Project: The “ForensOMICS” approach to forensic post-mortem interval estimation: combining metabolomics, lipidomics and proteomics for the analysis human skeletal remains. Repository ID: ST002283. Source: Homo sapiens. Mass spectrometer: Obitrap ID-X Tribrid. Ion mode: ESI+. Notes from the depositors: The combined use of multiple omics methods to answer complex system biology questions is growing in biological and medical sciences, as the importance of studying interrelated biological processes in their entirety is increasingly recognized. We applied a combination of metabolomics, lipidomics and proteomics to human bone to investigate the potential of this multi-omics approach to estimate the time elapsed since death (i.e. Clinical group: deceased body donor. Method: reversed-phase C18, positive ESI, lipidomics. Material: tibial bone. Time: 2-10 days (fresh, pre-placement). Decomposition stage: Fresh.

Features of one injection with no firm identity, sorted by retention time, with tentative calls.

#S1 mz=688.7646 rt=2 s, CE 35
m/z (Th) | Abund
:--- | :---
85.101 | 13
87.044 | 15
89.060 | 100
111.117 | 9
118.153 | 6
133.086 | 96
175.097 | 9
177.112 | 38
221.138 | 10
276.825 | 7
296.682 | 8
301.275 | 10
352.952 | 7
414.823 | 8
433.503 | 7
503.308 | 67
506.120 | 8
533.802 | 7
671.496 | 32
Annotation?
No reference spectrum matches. No confident formula. By mass alone: 133.086 C6H13O3+, 89.060 C4H9O2+, 87.044 C4H7O2+.

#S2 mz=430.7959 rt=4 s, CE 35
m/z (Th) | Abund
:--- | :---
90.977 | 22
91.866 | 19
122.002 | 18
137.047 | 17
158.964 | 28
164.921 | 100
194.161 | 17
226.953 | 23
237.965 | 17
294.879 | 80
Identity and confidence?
Likely inorganic or metal-containing ion. Estimated probability 0.80.

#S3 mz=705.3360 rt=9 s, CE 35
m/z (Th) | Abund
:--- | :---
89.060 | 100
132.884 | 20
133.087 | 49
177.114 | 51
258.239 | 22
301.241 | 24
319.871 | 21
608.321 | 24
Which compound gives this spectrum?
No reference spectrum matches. No confident formula. By mass alone: 133.087 C6H13O3+, 89.060 C4H9O2+.

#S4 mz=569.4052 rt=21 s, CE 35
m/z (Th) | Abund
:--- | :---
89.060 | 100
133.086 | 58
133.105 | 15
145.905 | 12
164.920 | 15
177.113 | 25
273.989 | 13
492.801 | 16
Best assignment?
Ion formula probably C32H57O8+. Estimated probability 0.67. The spectrum may be mixed.
Possible structures for C32H56O8 [M+H]+ (probability): CC(CCC(=O)OCCOCCOCCOCCO)C1CCC2C3CC(O)C4CC(O)CCC4(C)C3CCC12C (0.07); CC(CCC(=O)OCCOCCOCCOCCO)C1CCC2C3C(O)CC4CC(O)CCC4(C)C3CCC12C (0.04); not listed (0.89)

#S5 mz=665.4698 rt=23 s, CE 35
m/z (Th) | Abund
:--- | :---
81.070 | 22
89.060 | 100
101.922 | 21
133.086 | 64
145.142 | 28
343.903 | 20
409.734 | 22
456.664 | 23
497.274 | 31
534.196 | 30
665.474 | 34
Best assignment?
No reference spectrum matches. No confident formula. By mass alone: 133.086 C6H13O3+, 89.060 C4H9O2+, 81.070 C6H9+. The spectrum may be mixed.

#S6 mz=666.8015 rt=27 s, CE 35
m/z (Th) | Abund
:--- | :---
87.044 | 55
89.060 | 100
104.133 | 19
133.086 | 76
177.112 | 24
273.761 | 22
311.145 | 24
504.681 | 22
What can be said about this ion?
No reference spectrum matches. No confident formula. By mass alone: 133.086 C6H13O3+, 89.060 C4H9O2+, 87.044 C4H7O2+.

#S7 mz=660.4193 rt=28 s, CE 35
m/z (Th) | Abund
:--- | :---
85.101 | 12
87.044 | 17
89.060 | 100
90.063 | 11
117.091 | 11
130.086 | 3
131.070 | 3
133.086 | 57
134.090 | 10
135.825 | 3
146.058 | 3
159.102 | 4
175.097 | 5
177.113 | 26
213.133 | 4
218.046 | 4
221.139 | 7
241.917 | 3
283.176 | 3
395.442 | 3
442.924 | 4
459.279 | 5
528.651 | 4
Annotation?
Main product ions: 177.113 C8H17O4+, 133.086 C6H13O3+, 89.060 C4H9O2+. Ion formula probably C30H62NO14+. Estimated probability 0.73.

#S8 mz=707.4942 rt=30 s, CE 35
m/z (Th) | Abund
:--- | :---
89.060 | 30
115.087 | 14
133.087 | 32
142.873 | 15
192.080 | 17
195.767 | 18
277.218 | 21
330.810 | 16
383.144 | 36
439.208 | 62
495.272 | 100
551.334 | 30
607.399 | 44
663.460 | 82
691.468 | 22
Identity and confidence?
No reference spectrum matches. No confident formula. By mass alone: 133.087 C6H13O3+, 115.087 C5H11N2O+, 89.060 C4H9O2+. The spectrum may be mixed.

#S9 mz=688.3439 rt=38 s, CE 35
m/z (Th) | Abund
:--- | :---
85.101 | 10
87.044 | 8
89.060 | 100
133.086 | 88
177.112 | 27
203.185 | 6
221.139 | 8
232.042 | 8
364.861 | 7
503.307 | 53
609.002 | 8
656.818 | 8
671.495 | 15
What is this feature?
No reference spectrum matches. No confident formula. By mass alone: 133.086 C6H13O3+, 89.060 C4H9O2+, 85.101 C6H13+.

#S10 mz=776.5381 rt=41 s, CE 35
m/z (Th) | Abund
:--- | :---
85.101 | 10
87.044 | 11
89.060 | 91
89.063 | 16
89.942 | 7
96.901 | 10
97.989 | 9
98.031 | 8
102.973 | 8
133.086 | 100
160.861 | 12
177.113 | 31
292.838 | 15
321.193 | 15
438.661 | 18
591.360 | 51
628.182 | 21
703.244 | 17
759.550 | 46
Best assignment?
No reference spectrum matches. No confident formula. By mass alone: 133.086 C6H13O3+, 89.060 C4H9O2+, 87.044 C4H7O2+.

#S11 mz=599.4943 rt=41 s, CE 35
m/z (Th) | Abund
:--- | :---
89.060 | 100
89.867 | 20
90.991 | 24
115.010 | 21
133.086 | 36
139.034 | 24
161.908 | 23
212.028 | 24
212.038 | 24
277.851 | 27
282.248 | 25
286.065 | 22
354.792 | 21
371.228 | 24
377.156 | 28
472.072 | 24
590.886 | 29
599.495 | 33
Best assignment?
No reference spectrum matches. No confident formula. By mass alone: 133.086 C6H13O3+, 89.060 C4H9O2+.

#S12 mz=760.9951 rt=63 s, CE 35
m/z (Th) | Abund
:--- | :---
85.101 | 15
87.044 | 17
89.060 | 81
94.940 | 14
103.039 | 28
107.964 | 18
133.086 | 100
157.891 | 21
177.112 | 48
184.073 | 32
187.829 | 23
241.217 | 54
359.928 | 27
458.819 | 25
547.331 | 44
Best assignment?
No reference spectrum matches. No confident formula. By mass alone: 133.086 C6H13O3+, 103.039 C4H7O3+, 89.060 C4H9O2+.

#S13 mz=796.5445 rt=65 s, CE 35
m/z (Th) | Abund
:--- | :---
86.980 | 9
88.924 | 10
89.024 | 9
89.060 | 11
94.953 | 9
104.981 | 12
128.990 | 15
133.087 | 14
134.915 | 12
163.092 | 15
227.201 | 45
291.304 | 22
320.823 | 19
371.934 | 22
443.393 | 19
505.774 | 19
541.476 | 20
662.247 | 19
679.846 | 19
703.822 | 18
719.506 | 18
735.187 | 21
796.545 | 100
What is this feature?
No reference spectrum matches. No confident formula. By mass alone: 133.087 C6H13O3+, 89.060 C4H9O2+.

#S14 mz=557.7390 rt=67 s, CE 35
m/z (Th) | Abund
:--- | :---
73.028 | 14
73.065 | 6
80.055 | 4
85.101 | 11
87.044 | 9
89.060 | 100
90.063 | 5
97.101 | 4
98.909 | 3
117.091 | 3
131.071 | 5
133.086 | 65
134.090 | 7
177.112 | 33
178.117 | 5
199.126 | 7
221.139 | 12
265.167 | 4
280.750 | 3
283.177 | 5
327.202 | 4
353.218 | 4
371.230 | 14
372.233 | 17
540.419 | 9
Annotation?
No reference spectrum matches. No confident formula. By mass alone: 133.086 C6H13O3+, 89.060 C4H9O2+, 73.028 C3H5O2+. The spectrum may be mixed.

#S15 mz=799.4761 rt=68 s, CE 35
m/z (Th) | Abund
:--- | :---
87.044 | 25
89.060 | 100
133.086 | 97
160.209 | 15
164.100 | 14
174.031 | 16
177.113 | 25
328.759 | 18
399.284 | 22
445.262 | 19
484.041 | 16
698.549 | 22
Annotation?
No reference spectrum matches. No confident formula. By mass alone: 133.086 C6H13O3+, 89.060 C4H9O2+, 87.044 C4H7O2+.

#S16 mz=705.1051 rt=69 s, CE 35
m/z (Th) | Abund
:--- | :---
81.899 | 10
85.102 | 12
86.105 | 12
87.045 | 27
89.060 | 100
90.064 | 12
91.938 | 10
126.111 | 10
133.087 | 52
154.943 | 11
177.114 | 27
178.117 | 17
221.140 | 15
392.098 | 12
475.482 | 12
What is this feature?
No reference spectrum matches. No confident formula. By mass alone: 89.060 C4H9O2+, 87.045 C4H7O2+, 85.102 C6H13+.

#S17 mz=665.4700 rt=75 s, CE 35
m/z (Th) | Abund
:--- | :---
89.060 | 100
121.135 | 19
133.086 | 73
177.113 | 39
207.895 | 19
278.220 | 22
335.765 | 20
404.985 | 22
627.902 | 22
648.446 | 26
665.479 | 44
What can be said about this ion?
Ion formula probably C34H66NO11+. What was isolated is the M+1 isotope of that ion. Estimated probability 0.71. The spectrum may be mixed.

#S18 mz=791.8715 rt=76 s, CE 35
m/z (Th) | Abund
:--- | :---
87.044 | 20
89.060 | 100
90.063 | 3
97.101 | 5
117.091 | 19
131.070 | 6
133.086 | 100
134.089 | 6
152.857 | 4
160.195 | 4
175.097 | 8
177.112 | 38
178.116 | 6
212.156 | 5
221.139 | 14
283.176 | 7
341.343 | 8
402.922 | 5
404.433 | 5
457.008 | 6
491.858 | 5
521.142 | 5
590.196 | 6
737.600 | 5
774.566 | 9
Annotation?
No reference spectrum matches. No confident formula. By mass alone: 133.086 C6H13O3+, 89.060 C4H9O2+, 87.044 C4H7O2+.

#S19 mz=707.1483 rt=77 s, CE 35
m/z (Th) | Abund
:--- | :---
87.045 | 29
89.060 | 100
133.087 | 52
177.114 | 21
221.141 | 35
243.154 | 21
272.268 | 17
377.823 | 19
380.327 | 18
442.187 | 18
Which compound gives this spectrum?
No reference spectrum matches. No confident formula. By mass alone: 89.060 C4H9O2+, 87.045 C4H7O2+.
